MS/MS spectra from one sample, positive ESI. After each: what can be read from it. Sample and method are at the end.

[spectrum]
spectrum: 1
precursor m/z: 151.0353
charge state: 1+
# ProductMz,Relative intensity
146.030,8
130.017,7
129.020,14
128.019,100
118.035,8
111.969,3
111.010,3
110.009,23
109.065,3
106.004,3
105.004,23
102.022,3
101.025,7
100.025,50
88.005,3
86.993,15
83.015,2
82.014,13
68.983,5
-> Reads as magnesium adduct ion (MgC5H7N2O2+). (p = 0.79). It comes off at 4.1 min.

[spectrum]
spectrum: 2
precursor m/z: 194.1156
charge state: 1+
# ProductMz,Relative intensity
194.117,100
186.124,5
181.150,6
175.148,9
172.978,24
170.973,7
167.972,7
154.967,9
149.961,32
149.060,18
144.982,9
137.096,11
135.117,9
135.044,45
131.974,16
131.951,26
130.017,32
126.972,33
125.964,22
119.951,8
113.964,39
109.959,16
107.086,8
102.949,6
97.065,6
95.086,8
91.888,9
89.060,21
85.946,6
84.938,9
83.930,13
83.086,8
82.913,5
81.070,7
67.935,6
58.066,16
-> Likely inorganic or metal-containing ion. This scan alone may not settle the call. (p = 0.78). It comes off at 4.1 min.

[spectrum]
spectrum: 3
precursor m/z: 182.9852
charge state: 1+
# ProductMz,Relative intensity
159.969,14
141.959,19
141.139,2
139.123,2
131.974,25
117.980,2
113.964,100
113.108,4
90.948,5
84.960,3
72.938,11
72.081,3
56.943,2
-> Likely inorganic or metal-containing ion. (p = 0.80). It comes off at 4.2 min.

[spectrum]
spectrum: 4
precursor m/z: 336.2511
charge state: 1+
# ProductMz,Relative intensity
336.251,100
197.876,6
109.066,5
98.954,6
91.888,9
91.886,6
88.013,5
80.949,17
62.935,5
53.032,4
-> Composition C18H35NNaO3+; not identified further. This scan alone may not settle the call. It comes off at 4.2 min.

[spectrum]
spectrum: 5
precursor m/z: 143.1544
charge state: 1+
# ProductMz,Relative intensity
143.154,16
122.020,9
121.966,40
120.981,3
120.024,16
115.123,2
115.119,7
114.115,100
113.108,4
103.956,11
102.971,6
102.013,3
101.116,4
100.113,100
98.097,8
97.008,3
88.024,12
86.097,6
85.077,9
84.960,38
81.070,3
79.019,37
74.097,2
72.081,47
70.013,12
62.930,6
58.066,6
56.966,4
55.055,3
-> Ion C8H19N2+, likely [M+H]+ of C8H18N2; structure open. (p = 0.81). It comes off at 4.0 min.
Peaks:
- 143.154 = C8H19N2+ precursor
- 100.113 = C6H14N+ (C2H5N lost)
- 98.097 = C6H12N+ (C2H7N lost)
- 86.097 = C5H12N+ (C3H7N lost)
- 85.077 = C4H9N2+ (C4H10 lost)
- 72.081 = C4H10N+ (C4H9N lost)
- 58.066 = C3H8N+ (C5H11N lost)

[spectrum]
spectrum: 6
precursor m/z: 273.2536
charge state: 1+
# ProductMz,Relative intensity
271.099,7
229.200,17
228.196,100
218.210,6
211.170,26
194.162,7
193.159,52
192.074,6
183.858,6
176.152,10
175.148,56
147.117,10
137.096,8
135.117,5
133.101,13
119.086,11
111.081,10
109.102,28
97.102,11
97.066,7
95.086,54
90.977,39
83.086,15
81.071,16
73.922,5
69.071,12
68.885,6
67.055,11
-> Neutral losses: C2H7N to 228.196. Ranked ion formulas (unconfirmed): C15H33N2O2+, score 0.15. It comes off at 4.2 min.

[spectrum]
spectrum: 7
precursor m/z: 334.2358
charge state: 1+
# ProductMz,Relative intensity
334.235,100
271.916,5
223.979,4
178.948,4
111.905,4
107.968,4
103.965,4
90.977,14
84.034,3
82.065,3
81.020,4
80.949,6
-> Tentative composition C18H33NNaO3+. This scan alone may not settle the call. It comes off at 4.2 min.

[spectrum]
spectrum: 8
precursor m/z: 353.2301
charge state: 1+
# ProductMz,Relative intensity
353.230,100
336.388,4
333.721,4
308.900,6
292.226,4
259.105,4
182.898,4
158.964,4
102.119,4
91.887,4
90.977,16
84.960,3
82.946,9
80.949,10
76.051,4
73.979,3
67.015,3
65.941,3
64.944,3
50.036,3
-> Composition C18H34NaO5+; not identified further. This ion alone may not settle the call. It comes off at 4.1 min.

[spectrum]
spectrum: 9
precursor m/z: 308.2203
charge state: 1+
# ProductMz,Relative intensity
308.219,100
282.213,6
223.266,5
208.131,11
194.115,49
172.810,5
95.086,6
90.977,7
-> Tentative composition C16H31NNaO3+. This scan alone may not settle the call. (p = 0.82). It comes off at 4.0 min.
Ranked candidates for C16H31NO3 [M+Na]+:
- Gly-C14:0, CCCCCCCCCCCCCC(=O)NCC(=O)O, p=0.13
- other, p=0.87
Peaks:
- 308.219 = C16H31NNaO3+ precursor
- 208.131 = C10H19NNaO2+ (C6H12O lost)
- 194.115 = C9H17NNaO2+ (C7H14O lost)
- 95.086 = C7H11+

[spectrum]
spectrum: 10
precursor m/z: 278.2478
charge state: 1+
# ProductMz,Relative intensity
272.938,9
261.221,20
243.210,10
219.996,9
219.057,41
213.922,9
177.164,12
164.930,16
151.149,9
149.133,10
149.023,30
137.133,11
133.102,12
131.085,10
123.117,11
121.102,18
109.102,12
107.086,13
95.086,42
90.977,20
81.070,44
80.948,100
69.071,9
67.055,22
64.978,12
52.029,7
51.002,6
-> Tentative composition C18H32NO+. Much of the strong signal is not assigned to this ion. It comes off at 4.1 min.

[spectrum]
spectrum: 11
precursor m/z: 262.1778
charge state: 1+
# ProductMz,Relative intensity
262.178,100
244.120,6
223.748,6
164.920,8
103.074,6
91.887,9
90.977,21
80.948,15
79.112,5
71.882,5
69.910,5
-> Composition C14H25NNaO2+; not identified further. This ion alone may not settle the call. It comes off at 4.2 min.

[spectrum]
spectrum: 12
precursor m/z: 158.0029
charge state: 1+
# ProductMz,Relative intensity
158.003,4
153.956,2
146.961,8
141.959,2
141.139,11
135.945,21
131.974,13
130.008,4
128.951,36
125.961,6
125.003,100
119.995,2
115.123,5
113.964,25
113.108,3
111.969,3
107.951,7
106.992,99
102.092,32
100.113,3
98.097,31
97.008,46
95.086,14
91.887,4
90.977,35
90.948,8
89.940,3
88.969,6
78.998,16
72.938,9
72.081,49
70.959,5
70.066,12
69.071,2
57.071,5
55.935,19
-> Not annotated. It comes off at 4.2 min.

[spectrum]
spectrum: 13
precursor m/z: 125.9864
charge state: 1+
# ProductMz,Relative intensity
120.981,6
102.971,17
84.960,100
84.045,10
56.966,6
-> Reads as calcium adduct ion (CaC3H4NO2+). (p = 0.65). It comes off at 4.1 min.

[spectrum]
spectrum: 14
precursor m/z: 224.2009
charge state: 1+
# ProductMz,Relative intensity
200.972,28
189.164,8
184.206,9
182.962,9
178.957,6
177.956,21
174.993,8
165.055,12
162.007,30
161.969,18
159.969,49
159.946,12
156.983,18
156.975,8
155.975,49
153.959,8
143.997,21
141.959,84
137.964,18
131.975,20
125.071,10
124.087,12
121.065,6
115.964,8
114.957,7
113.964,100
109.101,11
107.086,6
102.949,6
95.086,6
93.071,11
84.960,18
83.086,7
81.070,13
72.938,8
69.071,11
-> Tentative composition C14H26NO+. Much of the strong signal is not assigned to this ion. It comes off at 4.0 min.

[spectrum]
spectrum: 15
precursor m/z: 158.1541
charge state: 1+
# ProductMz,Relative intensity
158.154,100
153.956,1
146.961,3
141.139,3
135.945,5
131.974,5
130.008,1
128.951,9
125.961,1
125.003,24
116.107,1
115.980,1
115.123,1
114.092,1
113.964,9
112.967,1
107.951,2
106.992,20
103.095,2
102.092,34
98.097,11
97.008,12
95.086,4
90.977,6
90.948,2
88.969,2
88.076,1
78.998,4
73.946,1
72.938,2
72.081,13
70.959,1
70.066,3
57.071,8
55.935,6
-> Composition C9H20NO+; not identified further. It comes off at 4.1 min.

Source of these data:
Mass spectrometer: Q Exactive
Study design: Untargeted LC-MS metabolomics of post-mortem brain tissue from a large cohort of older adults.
This injection: run type: blank
Study: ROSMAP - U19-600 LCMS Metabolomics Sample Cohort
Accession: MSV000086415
